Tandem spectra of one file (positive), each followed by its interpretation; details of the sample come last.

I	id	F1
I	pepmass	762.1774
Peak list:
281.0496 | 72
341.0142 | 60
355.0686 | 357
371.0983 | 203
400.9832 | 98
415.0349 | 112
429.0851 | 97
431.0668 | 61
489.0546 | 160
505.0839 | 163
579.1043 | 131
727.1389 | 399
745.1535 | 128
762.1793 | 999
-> Precursor loses NH3 to 745.1535, H2O + NH3 to 727.1389. No confident formula. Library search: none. Observed at 291 s.

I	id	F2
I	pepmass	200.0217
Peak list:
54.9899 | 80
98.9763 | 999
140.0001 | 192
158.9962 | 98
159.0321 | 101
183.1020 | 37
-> Probably not a sample metabolite as such: calcium adduct ion, CaC6H10NO4+. Estimated probability 0.80. Observed at 294 s.

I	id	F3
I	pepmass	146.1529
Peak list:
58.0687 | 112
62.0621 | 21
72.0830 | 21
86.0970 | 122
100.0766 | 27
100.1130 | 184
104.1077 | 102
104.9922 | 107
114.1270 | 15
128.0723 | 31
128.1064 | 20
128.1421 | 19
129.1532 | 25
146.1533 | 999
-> Best ion formula, uncertain: C8H20NO+. The call may need more than this one scan. Observed at 306 s.

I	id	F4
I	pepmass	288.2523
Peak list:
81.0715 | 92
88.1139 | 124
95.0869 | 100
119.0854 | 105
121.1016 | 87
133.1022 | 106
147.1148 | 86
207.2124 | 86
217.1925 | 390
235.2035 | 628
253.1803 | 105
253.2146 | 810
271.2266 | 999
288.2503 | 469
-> Best ion formula, uncertain: C16H34NO3+. The call may need more than this one scan. Estimated probability 0.55. Observed at 333 s.
Peaks: 119.0854 C9H11+; 121.1016 C9H13+; 235.2035 C16H27O+ loss of 2 H2O + NH3; 253.2146 C16H29O2+ loss of H2O + NH3; 271.2266 C16H31O3+ loss of NH3; 288.2503 C16H34NO3+ precursor

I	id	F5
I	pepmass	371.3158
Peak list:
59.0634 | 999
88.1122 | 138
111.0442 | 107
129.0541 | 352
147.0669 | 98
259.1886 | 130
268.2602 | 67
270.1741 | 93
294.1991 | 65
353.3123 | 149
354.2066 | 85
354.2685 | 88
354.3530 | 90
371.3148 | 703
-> Fragments with one fitting formula: 111.0442 C6H7O2+, 88.1122 C5H14N+. No confident formula. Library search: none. Observed at 334 s.

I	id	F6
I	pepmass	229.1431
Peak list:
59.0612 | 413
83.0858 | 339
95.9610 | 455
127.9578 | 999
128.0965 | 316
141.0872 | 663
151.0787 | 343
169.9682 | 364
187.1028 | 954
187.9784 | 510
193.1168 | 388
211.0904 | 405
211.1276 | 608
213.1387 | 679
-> Precursor loses C6H10O4 to 83.0858. Fragments with one fitting formula: 83.0858 C6H11+, 59.0612 C2H7N2+. No confident formula. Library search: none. Observed at 335 s.

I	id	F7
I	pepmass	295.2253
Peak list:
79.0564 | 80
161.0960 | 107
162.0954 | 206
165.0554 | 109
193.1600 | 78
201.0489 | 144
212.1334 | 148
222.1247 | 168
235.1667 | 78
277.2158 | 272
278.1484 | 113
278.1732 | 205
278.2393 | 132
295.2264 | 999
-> Precursor loses H2O to 277.2158. No confident formula. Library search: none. Observed at 336 s.

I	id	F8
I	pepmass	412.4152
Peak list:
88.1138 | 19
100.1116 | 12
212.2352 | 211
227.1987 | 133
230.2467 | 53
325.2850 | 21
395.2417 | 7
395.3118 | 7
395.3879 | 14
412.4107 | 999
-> Best ion formula, uncertain: C26H54NO2+. A better scan would help confirm this. Observed at 336 s.

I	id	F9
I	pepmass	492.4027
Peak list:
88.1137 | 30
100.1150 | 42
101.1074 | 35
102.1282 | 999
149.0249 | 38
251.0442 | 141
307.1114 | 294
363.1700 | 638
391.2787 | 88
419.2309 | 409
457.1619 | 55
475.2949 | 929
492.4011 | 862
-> Best ion formula, uncertain: C30H54NO4+. The call may need more than this one scan. Some main peaks are unassigned, so the spectrum may be mixed. Observed at 336 s.

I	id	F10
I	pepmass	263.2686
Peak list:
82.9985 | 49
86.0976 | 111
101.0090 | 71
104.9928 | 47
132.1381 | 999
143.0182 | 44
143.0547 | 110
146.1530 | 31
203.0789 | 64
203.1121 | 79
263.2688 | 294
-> Best ion formula, uncertain: C14H35N2O2+. This ion alone may not settle the call. Estimated probability 0.63. Observed at 344 s.
Peaks: 132.1381 C7H18NO+; 263.2688 C14H35N2O2+ precursor

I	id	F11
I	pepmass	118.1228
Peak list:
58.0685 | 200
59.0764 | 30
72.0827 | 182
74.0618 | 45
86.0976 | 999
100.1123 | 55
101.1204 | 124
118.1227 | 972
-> Precursor loses CH4O to 86.0976. Fragments with one fitting formula: 100.1123 C6H14N+. No confident formula. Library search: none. Observed at 348 s.

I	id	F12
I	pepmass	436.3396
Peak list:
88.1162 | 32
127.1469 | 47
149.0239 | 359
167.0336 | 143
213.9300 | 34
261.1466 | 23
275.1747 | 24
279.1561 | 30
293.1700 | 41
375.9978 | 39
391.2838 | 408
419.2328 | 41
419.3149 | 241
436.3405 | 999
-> Precursor loses NH3 to 419.3149, C2H7N to 391.2838. Fragments with one fitting formula: 127.1469 C9H19+. No confident formula. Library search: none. Observed at 350 s.

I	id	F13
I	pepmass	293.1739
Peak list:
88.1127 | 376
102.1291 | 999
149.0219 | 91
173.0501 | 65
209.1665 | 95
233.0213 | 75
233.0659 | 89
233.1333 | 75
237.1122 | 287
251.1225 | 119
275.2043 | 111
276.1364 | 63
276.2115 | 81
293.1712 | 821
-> Best ion formula, uncertain: C17H25O4+. The call may need more than this one scan. Observed at 373 s.

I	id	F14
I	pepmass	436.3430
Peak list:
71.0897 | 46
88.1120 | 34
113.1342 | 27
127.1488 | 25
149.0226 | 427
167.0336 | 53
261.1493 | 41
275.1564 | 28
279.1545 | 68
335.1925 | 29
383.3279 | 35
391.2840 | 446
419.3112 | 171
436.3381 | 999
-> Precursor loses C2H7N to 391.2840. Fragments with one fitting formula: 88.1120 C5H14N+. No confident formula. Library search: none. Observed at 375 s.

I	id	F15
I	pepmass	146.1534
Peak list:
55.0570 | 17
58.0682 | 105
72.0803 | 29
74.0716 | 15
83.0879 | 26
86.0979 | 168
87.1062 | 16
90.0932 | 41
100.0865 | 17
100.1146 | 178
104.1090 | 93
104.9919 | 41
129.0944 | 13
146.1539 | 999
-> Best ion formula, uncertain: C8H20NO+. The call may need more than this one scan. Observed at 399 s.

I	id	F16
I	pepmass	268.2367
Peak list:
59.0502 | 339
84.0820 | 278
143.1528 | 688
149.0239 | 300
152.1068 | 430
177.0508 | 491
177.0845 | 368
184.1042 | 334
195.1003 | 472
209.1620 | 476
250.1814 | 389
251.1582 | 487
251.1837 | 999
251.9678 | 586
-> Fragments with one fitting formula: 152.1068 C9H14NO+, 143.1528 C8H19N2+. No confident formula. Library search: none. Observed at 400 s.

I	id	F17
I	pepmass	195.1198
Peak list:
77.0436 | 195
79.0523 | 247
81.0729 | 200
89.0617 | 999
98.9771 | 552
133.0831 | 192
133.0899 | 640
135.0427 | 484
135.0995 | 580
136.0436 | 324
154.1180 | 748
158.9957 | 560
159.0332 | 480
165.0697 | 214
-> Precursor loses C2H4O2 to 135.0995. No confident formula. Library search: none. Observed at 402 s.

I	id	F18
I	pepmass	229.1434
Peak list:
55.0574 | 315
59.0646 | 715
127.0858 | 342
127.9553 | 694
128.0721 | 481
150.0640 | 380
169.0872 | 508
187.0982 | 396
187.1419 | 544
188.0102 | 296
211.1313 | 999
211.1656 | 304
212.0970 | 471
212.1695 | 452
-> No confident formula. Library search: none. Observed at 405 s.

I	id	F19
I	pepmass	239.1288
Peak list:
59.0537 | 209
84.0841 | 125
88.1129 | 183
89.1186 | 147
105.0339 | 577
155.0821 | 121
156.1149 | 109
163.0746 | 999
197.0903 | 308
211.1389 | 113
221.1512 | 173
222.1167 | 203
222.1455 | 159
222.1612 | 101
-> No confident formula. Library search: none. Observed at 412 s.

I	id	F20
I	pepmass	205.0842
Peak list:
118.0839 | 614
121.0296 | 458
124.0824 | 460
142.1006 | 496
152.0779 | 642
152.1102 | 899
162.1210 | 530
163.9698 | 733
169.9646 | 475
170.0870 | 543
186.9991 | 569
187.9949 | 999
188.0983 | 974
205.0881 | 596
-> No confident formula. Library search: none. Observed at 417 s.

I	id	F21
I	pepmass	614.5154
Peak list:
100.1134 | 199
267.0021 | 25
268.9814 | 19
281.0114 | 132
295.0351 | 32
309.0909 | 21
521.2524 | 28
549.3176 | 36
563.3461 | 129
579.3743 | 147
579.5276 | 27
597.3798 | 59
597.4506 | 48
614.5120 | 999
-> No confident formula. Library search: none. Observed at 438 s.

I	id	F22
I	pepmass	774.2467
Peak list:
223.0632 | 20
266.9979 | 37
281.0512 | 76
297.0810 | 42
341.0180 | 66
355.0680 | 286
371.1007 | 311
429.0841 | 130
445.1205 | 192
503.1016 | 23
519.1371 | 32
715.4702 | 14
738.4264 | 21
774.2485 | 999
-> No confident formula. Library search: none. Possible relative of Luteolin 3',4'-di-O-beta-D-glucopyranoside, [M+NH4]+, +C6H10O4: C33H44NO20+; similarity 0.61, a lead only. Observed at 441 s.

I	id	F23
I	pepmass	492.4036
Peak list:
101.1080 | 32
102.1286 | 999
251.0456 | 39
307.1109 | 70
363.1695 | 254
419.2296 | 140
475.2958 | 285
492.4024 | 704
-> Best ion formula, uncertain: C30H54NO4+. The call may need more than this one scan. Observed at 443 s.

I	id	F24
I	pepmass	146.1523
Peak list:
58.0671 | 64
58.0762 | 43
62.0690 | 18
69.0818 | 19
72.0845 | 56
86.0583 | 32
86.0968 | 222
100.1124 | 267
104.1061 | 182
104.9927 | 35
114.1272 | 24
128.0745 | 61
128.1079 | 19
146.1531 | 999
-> Precursor loses C3H6 to 104.1061. Fragments with one fitting formula: 114.1272 C7H16N+, 104.1061 C5H14NO+, 100.1124 C6H14N+, 86.0968 C5H12N+. Often a marker: 104.1061 (choline), 86.0968 (leucine or isoleucine immonium); isomers are possible. No confident formula. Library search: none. Observed at 448 s.

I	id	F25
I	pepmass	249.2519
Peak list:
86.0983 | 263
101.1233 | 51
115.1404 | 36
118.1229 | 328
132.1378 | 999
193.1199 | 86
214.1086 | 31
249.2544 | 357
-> Fragments with one fitting formula: 132.1378 C7H18NO+. No confident formula. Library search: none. Observed at 448 s.

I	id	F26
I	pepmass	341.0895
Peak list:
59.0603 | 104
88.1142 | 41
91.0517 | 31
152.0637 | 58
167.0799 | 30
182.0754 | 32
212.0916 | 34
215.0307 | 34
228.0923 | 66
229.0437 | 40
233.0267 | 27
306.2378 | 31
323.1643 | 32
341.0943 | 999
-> Fragments with one fitting formula: 59.0603 C2H7N2+. No confident formula. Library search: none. Observed at 449 s.

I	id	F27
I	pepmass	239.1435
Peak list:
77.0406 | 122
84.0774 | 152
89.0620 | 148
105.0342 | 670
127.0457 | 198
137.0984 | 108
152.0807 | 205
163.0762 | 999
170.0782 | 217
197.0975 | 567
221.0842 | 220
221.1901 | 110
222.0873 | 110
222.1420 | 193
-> Precursor loses C3H6 to 197.0975. No confident formula. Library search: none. Observed at 452 s.

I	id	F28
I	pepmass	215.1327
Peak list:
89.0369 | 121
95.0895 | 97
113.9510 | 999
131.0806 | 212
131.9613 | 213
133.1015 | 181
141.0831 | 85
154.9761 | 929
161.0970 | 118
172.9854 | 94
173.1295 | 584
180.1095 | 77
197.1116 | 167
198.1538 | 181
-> No confident formula. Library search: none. Observed at 455 s.

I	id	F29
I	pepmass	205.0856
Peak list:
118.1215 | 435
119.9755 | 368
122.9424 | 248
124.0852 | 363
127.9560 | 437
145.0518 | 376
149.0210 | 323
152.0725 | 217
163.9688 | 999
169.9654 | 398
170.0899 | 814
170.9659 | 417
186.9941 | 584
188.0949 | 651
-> No confident formula. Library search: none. Observed at 458 s.

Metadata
Material: standard lipid mix
Run type: standard
Title: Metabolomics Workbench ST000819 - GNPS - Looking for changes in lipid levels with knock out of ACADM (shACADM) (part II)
